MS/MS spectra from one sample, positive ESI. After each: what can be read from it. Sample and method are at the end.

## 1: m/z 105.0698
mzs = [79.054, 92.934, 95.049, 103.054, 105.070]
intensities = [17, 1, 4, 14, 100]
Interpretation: Composition C8H9+; not identified further. Observed at 286 s.

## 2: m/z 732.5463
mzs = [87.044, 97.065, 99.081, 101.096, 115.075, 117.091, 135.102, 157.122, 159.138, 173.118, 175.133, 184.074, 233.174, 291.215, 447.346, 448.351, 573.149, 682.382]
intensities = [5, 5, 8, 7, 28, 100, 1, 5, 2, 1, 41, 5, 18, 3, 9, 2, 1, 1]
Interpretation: Likely PPG (12), CC(O)COC(C)COC(C)COC(C)COC(C)COC(C)COC(C)COC(C)COC(C)COC(C)COC(C)COC(C)CO (C36H74O13, [M+NH4]+). Likely class: Organooxygen compounds. Confidence 0.89. Observed at 290 s.
Possible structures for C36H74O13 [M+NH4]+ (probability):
  PPG (12), CC(O)COC(C)COC(C)COC(C)COC(C)COC(C)COC(C)COC(C)COC(C)COC(C)COC(C)COC(C)CO, p=0.89
  other, p=0.11
Annotated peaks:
  233.174 C12H25O4+
  175.133 C9H19O3+
  157.122 C9H17O2+
  117.091 C6H13O2+
  115.075 C6H11O2+
  101.096 C6H13O+
  99.081 C6H11O+
  97.065 C6H9O+
  87.044 C4H7O2+

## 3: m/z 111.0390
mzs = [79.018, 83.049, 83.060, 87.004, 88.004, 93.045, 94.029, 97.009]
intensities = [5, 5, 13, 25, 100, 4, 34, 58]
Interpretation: No confident match or formula. Observed at 291 s.

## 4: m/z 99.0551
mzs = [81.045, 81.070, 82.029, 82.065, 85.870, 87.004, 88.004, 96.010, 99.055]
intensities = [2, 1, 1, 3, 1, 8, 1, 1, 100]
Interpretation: Likely formula C4H6N2O ([M+H]+, ion C4H7N2O+). Observed at 293 s.

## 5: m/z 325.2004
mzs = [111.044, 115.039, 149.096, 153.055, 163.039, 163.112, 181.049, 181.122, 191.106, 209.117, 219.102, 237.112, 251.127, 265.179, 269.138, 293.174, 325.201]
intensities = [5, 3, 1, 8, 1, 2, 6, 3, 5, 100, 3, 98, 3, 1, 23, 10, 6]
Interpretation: Likely formula C18H28O5 ([M+H]+, ion C18H29O5+). Confidence 0.84. Observed at 293 s.
Annotated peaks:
  325.201 precursor
  293.174 C17H25O4+ (CH4O lost)
  269.138 C14H21O5+ (C4H8 lost)
  237.112 C13H17O4+ (C5H12O lost)
  209.117 C12H17O3+
  191.106 C12H15O2+
  181.049 C9H9O4+
  153.055 C8H9O3+
  111.044 C6H7O2+

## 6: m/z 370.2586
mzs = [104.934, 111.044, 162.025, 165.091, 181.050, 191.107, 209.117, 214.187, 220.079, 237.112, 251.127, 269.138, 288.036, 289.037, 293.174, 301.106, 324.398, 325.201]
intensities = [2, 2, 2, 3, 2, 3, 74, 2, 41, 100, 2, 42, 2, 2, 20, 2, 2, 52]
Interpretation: Composition C20H36NO5+; not identified further. A better scan would help confirm this. Confidence 0.97. Observed at 294 s.
Possible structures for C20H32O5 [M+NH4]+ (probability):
  PGI2, CCCCCC(O)C=CC1C(O)CC2OC(=CCCCC(=O)O)CC21, p=0.15
  Prostaglandin E2, CCCCCC(O)C=CC1C(O)CC(=O)C1CC=CCCCC(=O)O, p=0.10
  CC(C)(C)OC(=O)OC12CC3CC(C1)CC(C(=O)OC(C)(C)C)(C3)C2, p=0.03
  other, p=0.72
Annotated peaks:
  325.201 C18H29O5+ (C2H7N lost)
  293.174 C17H25O4+ (C3H11NO lost)
  269.138 C14H21O5+
  209.117 C12H17O3+

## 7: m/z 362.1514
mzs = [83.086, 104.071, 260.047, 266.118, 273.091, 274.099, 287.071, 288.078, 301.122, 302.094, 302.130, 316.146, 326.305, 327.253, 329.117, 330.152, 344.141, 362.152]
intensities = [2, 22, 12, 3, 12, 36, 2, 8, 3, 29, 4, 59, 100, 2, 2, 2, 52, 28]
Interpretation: Likely formula C20H24ClNO3 ([M+H]+, ion C20H25ClNO3+). Confidence 0.94. Observed at 296 s.
Annotated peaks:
  362.152 precursor
  344.141 C20H23ClNO2+ (H2O lost)
  316.146 C19H23ClNO+ (CH2O2 lost)
  302.094 C17H17ClNO2+ (C3H8O lost)
  288.078 C16H15ClNO2+ (C4H10O lost)
  274.099 C16H17ClNO+ (C4H8O2 lost)
  273.091 C16H16ClNO+•
  260.047 C14H11ClNO2+
  104.071 C4H10NO2+

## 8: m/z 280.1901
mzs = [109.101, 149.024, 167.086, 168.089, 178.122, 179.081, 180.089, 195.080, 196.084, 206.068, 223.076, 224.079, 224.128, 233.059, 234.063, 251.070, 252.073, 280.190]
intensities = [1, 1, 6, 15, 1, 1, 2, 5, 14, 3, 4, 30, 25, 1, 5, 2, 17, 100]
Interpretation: Ion formula probably C16H26NO3+. This ion alone may not settle the call. Observed at 304 s.

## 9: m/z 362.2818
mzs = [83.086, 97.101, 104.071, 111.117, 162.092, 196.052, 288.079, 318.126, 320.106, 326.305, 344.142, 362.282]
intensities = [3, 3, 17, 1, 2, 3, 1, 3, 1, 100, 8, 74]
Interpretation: Neutral losses: HCl to 326.305. By mass alone: 104.071 C4H10NO2+. Observed at 305 s.

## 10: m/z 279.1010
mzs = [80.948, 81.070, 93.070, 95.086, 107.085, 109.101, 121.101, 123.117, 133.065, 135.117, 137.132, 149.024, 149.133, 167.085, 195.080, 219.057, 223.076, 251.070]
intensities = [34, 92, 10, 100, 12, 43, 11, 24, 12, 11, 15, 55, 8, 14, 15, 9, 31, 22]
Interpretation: Ion formula probably C18H15O3+. Confidence 0.76. Observed at 307 s.
Annotated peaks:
  251.070 C16H11O3+ (C2H4 lost)
  223.076 C15H11O2+ (C3H4O lost)
  195.080 C14H11O+ (C4H4O2 lost)
  167.085 C13H11+
  149.024 C8H5O3+
  133.065 C9H9O+
  93.070 C7H9+
  81.070 C6H9+

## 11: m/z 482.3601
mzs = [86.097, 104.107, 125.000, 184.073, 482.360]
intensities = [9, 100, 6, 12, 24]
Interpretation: Likely the lipid LPC O-16:0 (C24H52NO6P, [M+H]+). Confidence 0.84. Observed at 309 s.
Annotated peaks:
  482.360 precursor
  184.073 C5H15NO4P+
  125.000 C2H6O4P+
  104.107 C5H14NO+
  86.097 C5H12N+

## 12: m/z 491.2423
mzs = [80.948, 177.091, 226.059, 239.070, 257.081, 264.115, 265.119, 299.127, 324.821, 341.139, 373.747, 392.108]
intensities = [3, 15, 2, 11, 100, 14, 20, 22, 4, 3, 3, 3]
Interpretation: Likely formula C30H34O6 ([M+H]+, ion C30H35O6+). A better scan would help confirm this. Confidence 0.70. Observed at 310 s.
Annotated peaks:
  299.127 C18H19O4+
  264.115 C18H16O2+•
  257.081 C15H13O4+
  239.070 C15H11O3+
  177.091 C11H13O2+

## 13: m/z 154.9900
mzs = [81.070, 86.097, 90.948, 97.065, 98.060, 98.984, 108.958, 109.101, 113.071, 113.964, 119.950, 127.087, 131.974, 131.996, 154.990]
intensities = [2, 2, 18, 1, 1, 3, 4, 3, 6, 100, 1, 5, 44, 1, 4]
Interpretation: Likely inorganic or metal-containing ion. Confidence 0.80. Observed at 310 s.

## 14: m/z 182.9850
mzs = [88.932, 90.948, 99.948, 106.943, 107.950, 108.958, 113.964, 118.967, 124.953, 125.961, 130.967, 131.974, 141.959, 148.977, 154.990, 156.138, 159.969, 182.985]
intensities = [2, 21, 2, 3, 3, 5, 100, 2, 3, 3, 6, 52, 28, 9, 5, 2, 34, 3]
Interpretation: Likely inorganic or metal-containing ion. Confidence 0.80. Observed at 311 s.

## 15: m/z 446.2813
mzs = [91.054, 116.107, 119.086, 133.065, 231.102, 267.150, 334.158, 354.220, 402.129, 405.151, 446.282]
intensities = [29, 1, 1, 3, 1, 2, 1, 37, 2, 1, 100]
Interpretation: Tentatively Strepthonium A, CC(C)(C)CC(C)(C)c1ccc(OCCOCC[N+](C)(C)Cc2ccccc2)c(Cl)c1 (C27H41ClNO2, [M]+). Likely class: Benzene and substituted derivatives. Confidence 0.65. Observed at 311 s.
Possible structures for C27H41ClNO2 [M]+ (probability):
  Strepthonium A, CC(C)(C)CC(C)(C)c1ccc(OCCOCC[N+](C)(C)Cc2ccccc2)c(Cl)c1, p=0.65
  other, p=0.35
Annotated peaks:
  446.282 precursor
  354.220 C20H33ClNO2+ (C7H8 lost)
  267.150 C16H24ClO+
  133.065 C9H9O+
  91.054 C7H7+

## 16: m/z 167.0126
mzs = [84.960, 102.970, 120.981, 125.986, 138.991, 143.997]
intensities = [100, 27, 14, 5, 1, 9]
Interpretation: Likely inorganic or metal-containing ion. Confidence 0.80. Observed at 314 s.

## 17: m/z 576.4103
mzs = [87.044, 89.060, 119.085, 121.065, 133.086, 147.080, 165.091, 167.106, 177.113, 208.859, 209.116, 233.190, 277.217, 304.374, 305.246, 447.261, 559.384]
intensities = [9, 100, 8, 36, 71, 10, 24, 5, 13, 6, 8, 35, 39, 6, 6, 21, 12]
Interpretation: Tentatively Anapoe-X-114, CC(C)(C)CC(C)(C)c1ccc(OCCOCCOCCOCCOCCOCCOCCOCCO)cc1 (C30H54O9, [M+NH4]+). Confidence 0.52. Observed at 315 s.
Possible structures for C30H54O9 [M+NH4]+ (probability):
  Anapoe-X-114, CC(C)(C)CC(C)(C)c1ccc(OCCOCCOCCOCCOCCOCCOCCOCCO)cc1, p=0.52
  CCCCCCCCc1ccc(OCCOCCOCCOCCOCCOCCOCCOCCO)cc1, p=0.11
  other, p=0.37
Annotated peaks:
  559.384 C30H55O9+ (NH3 lost)
  447.261 C22H39O9+
  277.217 C18H29O2+
  233.190 C16H25O+
  209.116 C12H17O3+
  177.113 C8H17O4+
  167.106 C10H15O2+
  165.091 C10H13O2+
  147.080 C10H11O+
  133.086 C6H13O3+
  121.065 C8H9O+
  119.085 C9H11+
  89.060 C4H9O2+
  87.044 C4H7O2+

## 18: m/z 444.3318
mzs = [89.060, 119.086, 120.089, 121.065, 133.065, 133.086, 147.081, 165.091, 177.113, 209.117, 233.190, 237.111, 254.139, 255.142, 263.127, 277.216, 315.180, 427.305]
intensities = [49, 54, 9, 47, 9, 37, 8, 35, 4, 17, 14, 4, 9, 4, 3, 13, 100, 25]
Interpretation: Likely CC(C)(C)CC(C)(C)c1ccc(OCCOCCOCCOCCOCCO)cc1 (C24H42O6, [M+NH4]+). Likely class: Benzene and substituted derivatives. Confidence 0.75. Observed at 316 s.
Possible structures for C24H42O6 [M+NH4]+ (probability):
  CC(C)(C)CC(C)(C)c1ccc(OCCOCCOCCOCCOCCO)cc1, p=0.75
  other, p=0.25
Annotated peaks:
  427.305 C24H43O6+ (NH3 lost)
  315.180 C16H27O6+ from *c1ccc(OCCOCCOCCOCCOCCO)cc1
  233.190 C16H25O+ from *CCOc1ccc(C(C)(C)CC(C)(C)C)cc1
  209.117 C12H17O3+
  165.091 C10H13O2+
  147.081 C10H11O+
  133.065 C9H9O+
  121.065 C8H9O+
  119.086 C9H11+

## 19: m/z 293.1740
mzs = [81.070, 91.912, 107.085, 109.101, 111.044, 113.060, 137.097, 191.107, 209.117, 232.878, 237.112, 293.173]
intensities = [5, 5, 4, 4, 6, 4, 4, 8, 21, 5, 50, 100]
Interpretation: Candidate ion formulas, none certain: C17H25O4+ (80% of fragment height). Top candidate: [M+H]+ of C17H24O4. Assuming C17H25O4+: main product ions: 237.112 C13H17O4+, 209.117 C12H17O3+, 191.107 C12H15O2+, 113.060 C6H9O2+, 111.044 C6H7O2+, 109.101 C8H13+, 107.085 C8H11+, 81.070 C6H9+. Neutral losses: C4H8 to 237.112. Observed at 320 s.

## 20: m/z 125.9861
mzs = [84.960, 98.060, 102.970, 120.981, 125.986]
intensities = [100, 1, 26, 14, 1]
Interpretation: Reads as calcium adduct ion (CaC3H4NO2+). Confidence 0.65. Observed at 325 s.

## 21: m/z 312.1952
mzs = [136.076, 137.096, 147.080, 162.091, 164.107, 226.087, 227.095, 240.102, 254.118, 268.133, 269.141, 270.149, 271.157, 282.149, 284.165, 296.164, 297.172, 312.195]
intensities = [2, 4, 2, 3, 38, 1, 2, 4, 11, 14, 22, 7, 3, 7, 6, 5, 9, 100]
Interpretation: Tentatively CC1=CC(=O)C(C(C)C)=CC1=Nc1cc(C(C)C)c(O)cc1C or a related isomer (C20H25NO2, [M+H]+). Confidence 0.51. Observed at 327 s.
Possible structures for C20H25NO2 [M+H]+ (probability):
  CC1=CC(=O)C(C(C)C)=CC1=Nc1cc(C(C)C)c(O)cc1C, p=0.41
  other, p=0.59
Annotated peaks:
  312.195 precursor
  297.172 C19H23NO2+•
  296.164 C19H22NO2+ (CH4 lost)
  284.165 C18H22NO2+ (C2H4 lost)
  282.149 C18H20NO2+ (C2H6 lost)
  270.149 C17H20NO2+ (C3H6 lost)
  269.141 C17H19NO2+•
  268.133 C17H18NO2+ (C3H8 lost)
  254.118 C16H16NO2+ (C4H10 lost)
  240.102 C15H14NO2+ (C5H12 lost)
  164.107 C10H14NO+
  162.091 C10H12NO+
  147.080 C10H11O+
  137.096 C9H13O+
  136.076 C8H10NO+

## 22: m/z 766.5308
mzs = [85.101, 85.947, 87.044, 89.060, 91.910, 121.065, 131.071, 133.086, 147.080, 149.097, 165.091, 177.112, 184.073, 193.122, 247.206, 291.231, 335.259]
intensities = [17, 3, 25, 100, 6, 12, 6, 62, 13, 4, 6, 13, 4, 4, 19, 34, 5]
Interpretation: Tentatively CCCCCCCCCc1ccc(OCCOCCOCCOCCOCCOCCOCCOCCOCCOCCOCCOCCO)cc1 or a related isomer (C39H72O13, [M+NH4]+). Confidence 0.52. Observed at 332 s.
Possible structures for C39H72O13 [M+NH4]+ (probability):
  CCCCCCCCCc1ccc(OCCOCCOCCOCCOCCOCCOCCOCCOCCOCCOCCOCCO)cc1, p=0.33
  CCCCCCC(C)(C)c1ccc(OCCOCCOCCOCCOCCOCCOCCOCCOCCOCCOCCOCCO)cc1, p=0.04
  other, p=0.63
Annotated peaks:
  335.259 C21H35O3+
  291.231 C19H31O2+
  247.206 C17H27O+
  177.112 C8H17O4+
  165.091 C10H13O2+
  147.080 C10H11O+
  133.086 C6H13O3+
  131.071 C6H11O3+
  121.065 C8H9O+
  89.060 C4H9O2+
  87.044 C4H7O2+
  85.101 C6H13+

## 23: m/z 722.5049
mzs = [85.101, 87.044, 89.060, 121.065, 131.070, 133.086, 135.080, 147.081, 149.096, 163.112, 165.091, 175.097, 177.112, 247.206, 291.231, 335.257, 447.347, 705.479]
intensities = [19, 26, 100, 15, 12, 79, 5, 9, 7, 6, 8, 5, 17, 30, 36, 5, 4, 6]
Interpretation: Tentatively CCCCCCCCCc1ccc(OCCOCCOCCOCCOCCOCCOCCOCCOCCOCCOCCO)cc1 or a related isomer (C37H68O12, [M+NH4]+). Likely class: Phenol ethers. Confidence 0.52. Observed at 333 s.
Possible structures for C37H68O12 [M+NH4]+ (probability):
  CCCCCCCCCc1ccc(OCCOCCOCCOCCOCCOCCOCCOCCOCCOCCOCCO)cc1, p=0.37
  CCCCCCC(C)(C)c1ccc(OCCOCCOCCOCCOCCOCCOCCOCCOCCOCCOCCO)cc1, p=0.11
  CCC(C)CCC(CC)c1ccc(OCCOCCOCCOCCOCCOCCOCCOCCOCCOCCOCCO)cc1, p=0.06
  other, p=0.46
Annotated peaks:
  705.479 C37H69O12+ (NH3 lost)
  335.257 C21H35O3+
  291.231 C19H31O2+
  247.206 C17H27O+
  177.112 C8H17O4+
  175.097 C8H15O4+
  165.091 C10H13O2+
  163.112 C11H15O+
  149.096 C10H13O+
  147.081 C10H11O+
  135.080 C9H11O+
  133.086 C6H13O3+
  131.070 C6H11O3+
  121.065 C8H9O+
  89.060 C4H9O2+
  87.044 C4H7O2+
  85.101 C6H13+

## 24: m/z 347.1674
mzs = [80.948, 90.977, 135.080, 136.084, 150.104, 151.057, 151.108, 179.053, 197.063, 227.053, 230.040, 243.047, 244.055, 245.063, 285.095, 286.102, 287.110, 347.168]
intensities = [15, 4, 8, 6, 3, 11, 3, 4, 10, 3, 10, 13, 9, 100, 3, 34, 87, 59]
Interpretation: Candidate ion formulas, none certain: C20H27O3S+ (75% of fragment height). By mass alone: 135.080 C9H11O+. Observed at 333 s.

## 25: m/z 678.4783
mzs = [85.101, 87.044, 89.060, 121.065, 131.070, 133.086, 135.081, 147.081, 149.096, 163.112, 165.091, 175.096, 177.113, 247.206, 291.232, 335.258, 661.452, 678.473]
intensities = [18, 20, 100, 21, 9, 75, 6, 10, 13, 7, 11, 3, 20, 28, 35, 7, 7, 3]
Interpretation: Tentatively CCCCCCCCCc1ccc(OCCOCCOCCOCCOCCOCCOCCOCCOCCOCCO)cc1 or a related isomer (C35H64O11, [M+NH4]+). Likely class: Phenol ethers. Confidence 0.52. Observed at 334 s.
Possible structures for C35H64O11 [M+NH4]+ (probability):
  CCCCCCCCCc1ccc(OCCOCCOCCOCCOCCOCCOCCOCCOCCOCCO)cc1, p=0.18
  CCCCCCC(C)(C)c1ccc(OCCOCCOCCOCCOCCOCCOCCOCCOCCOCCO)cc1, p=0.14
  CC(C)CC(C)CC(C)c1ccc(OCCOCCOCCOCCOCCOCCOCCOCCOCCOCCO)cc1, p=0.06
  other, p=0.62
Annotated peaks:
  678.473 precursor
  661.452 C35H65O11+ (NH3 lost)
  335.258 C21H35O3+
  291.232 C19H31O2+
  247.206 C17H27O+
  177.113 C8H17O4+
  165.091 C10H13O2+
  163.112 C11H15O+
  149.096 C10H13O+
  147.081 C10H11O+
  135.081 C9H11O+
  133.086 C6H13O3+
  131.070 C6H11O3+
  121.065 C8H9O+
  89.060 C4H9O2+
  87.044 C4H7O2+
  85.101 C6H13+

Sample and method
Source: Homo sapiens
Instrument: Q Exactive
Run details: extract: methanol-water (1:1); material: tooth powder; method: C18 reverse phase, ESI positive, Q Exactive; clinical group: no disease reported
Data set: phase2 1000 teeth
